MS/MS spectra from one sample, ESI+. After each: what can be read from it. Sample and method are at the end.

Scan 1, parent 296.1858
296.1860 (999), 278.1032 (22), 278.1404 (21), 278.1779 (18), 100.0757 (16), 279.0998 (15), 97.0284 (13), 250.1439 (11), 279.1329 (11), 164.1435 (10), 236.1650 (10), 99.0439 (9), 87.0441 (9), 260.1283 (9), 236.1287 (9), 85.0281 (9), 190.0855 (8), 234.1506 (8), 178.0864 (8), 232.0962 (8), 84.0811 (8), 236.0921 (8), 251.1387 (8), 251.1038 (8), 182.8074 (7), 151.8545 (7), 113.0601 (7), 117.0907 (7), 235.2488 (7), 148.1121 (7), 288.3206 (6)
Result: Likely formula C16H25NO4 ([M+H]+, ion C16H26NO4+). tR 1.5 min.

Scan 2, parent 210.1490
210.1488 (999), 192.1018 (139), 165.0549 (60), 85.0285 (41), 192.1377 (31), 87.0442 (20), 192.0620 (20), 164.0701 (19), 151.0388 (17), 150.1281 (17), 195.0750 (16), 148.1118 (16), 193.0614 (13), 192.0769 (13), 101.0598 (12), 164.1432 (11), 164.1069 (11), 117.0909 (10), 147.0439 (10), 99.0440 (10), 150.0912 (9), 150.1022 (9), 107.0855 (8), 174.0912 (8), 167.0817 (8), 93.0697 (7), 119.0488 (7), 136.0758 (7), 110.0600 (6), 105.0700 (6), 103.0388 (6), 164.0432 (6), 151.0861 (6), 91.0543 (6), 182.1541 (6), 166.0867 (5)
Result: Likely formula C12H19NO2 ([M+H]+, ion C12H20NO2+). tR 1.9 min.

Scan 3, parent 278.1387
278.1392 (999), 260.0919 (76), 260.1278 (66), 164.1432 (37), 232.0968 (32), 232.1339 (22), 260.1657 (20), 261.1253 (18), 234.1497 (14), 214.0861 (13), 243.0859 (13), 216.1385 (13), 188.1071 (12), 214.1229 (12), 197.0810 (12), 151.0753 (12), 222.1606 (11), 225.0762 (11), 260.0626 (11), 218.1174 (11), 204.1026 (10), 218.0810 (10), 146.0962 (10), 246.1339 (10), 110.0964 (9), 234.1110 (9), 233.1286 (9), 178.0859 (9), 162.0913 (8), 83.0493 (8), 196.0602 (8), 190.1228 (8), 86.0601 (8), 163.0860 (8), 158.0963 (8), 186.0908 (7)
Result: Ion formula C15H20NO4+; adduct and structure open. (p = 0.96). tR 2.3 min.
Peak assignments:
83.0493: C5H7O+
86.0601: C4H8NO+
110.0964: C7H12N+
146.0962: C10H12N+
151.0753: C9H11O2+
158.0963: C11H12N+
162.0913: C10H12NO+
164.1432: C11H18N+
178.0859: C10H12NO2+
186.0908: C12H12NO+ loss of C3H8O3
188.1071: C12H14NO+ loss of C3H6O3
190.1228: C12H16NO+ loss of C3H4O3
196.0602: C9H10NO4+ loss of C6H10
197.0810: C10H13O4+ loss of C5H7N
204.1026: C12H14NO2+ loss of C3H6O2
214.0861: C13H12NO2+ loss of C2H8O2
214.1229: C14H16NO+ loss of CH2O2 + H2O
216.1385: C14H18NO+ loss of CH2O3
218.0810: C12H12NO3+ loss of C3H8O
218.1174: C13H16NO2+ loss of C2H4O2
232.0968: C13H14NO3+ loss of C2H6O
232.1339: C14H18NO2+ loss of CH2O2
234.1497: C14H20NO2+ loss of CO2
260.1278: C15H18NO3+ loss of H2O
278.1392: C15H20NO4+ (precursor)

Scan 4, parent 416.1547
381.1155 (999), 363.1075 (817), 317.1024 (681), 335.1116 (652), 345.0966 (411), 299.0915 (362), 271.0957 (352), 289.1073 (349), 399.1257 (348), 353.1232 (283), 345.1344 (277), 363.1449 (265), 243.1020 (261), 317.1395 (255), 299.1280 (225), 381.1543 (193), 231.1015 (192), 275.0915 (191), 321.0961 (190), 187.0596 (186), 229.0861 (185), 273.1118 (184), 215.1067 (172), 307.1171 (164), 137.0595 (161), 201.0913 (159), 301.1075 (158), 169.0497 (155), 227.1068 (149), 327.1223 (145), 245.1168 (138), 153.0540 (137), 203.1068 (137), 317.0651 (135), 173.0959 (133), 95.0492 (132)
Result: Likely formula C18H22O10 ([M+NH4]+, ion C18H26NO10+). (p = 0.95). tR 2.8 min.
Peak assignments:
95.0492: C6H7O+
137.0595: C8H9O2+
153.0540: C8H9O3+
169.0497: C8H9O4+
173.0959: C12H13O+
187.0596: C8H11O5+
201.0913: C13H13O2+
203.1068: C13H15O2+
215.1067: C14H15O2+
227.1068: C15H15O2+
231.1015: C14H15O3+
243.1020: C15H15O3+
245.1168: C15H17O3+
271.0957: C16H15O4+
273.1118: C16H17O4+
275.0915: C15H15O5+
289.1073: C16H17O5+
299.0915: C17H15O5+
301.1075: C17H17O5+
307.1171: C16H19O6+
317.0651: C16H13O7+ loss of C2H13NO3
317.1024: C17H17O6+ loss of CH9NO4
321.0961: C16H17O7+ loss of C2H9NO3
335.1116: C17H19O7+ loss of CH7NO3
345.0966: C18H17O7+ loss of H9NO3
353.1232: C17H21O8+ loss of CH5NO2
363.1075: C18H19O8+ loss of 2 H2O + NH3

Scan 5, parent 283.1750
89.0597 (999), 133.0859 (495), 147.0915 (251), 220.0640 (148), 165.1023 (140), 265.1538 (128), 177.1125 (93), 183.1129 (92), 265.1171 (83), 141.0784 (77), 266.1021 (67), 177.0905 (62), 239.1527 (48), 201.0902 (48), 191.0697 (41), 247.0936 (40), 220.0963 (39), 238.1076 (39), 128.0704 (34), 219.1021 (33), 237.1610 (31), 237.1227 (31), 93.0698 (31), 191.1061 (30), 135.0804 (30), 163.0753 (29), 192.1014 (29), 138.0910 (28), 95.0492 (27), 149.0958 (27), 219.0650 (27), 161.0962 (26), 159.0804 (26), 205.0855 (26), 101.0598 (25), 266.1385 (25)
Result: By mass alone: 165.1023 C9H13N2O+, 147.0915 C9H11N2+, 133.0859 C6H13O3+, 89.0597 C4H9O2+. Formula: undetermined. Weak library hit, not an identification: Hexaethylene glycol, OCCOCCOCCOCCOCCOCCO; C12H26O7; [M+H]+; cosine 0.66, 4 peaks. tR 3.0 min.

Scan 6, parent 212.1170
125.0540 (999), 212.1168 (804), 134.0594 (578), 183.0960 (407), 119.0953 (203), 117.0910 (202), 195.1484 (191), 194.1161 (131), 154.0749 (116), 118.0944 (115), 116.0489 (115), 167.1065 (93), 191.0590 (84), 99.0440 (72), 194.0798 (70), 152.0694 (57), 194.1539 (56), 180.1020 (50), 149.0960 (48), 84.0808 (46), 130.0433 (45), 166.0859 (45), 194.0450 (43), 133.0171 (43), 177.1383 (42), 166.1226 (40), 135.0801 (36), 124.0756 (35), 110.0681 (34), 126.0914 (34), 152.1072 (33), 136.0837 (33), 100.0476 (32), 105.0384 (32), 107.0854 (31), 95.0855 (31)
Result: By mass alone: 117.0910 C6H13O2+, 116.0489 C8H6N+. Formula: undetermined. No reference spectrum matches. tR 3.5 min.

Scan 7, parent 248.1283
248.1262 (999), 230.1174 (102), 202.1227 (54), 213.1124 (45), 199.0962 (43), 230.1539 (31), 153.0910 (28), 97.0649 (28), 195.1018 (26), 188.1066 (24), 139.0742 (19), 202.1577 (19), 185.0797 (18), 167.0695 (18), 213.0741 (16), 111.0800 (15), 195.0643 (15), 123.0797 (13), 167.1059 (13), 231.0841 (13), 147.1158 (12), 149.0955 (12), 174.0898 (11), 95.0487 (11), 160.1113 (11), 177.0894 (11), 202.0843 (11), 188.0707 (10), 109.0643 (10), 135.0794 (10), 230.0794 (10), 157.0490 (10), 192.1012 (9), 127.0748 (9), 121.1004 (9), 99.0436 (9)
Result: Losses from the precursor: H2O to 230.1174, CH2O2 to 202.1227, C2H4O2 to 188.1066. By mass alone: 111.0800 C7H11O+, 99.0436 C5H7O2+, 97.0649 C6H9O+, 95.0487 C6H7O+. Formula: undetermined. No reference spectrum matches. tR 3.6 min.

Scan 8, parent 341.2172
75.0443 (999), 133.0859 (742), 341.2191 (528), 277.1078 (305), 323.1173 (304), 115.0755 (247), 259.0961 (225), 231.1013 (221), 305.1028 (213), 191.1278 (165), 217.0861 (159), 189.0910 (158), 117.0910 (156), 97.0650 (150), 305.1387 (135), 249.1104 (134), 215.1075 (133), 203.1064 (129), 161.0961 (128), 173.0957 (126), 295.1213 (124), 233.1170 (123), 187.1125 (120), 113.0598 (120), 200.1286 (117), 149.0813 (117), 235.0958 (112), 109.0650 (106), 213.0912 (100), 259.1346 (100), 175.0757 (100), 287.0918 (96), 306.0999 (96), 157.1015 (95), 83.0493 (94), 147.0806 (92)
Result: By mass alone: 133.0859 C6H13O3+, 117.0910 C6H13O2+, 115.0755 C6H11O2+, 113.0598 C6H9O2+, 109.0650 C7H9O+, 97.0650 C6H9O+, 83.0493 C5H7O+, 75.0443 C3H7O2+. Formula: undetermined. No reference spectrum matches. tR 3.7 min.

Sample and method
Source given for the study: environmental samples
Acquired on: Q Exactive
Preparation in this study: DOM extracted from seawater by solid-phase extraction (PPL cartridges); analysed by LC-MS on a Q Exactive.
Method: Q Exactive LC-MS
Setting: coral reef
Material: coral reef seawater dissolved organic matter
Extract: solid-phase extraction (PPL)
Study: DOM - Curacao Coral Reef
